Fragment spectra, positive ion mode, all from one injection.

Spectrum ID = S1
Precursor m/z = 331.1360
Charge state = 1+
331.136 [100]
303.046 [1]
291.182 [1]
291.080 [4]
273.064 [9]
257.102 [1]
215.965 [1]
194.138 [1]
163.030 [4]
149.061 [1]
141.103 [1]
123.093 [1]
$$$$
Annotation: Tentative composition C13H24NaO8+. This ion alone may not settle the call. tR 111 s.

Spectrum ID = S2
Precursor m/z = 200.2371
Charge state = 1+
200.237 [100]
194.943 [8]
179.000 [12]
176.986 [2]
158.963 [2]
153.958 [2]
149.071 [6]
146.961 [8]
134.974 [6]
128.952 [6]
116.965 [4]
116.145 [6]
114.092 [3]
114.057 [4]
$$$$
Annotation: Tentative composition C13H30N+. tR 111 s.

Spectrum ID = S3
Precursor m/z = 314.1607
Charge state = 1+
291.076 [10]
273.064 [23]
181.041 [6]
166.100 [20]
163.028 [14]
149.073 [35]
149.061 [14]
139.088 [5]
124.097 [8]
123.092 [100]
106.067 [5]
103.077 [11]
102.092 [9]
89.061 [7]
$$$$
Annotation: Tentative composition C16H20N5O2+. A better scan would help confirm this. Confidence 0.50. tR 111 s.

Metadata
Organism: Homo sapiens
Mass spectrometer: Q Exactive
Preparation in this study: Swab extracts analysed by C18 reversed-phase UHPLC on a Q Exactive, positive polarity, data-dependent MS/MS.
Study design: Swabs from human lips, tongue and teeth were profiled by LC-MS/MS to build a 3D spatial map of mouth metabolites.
Material: mouth swab
Method: C18 RP-UHPLC, Q Exactive, positive mode
Project: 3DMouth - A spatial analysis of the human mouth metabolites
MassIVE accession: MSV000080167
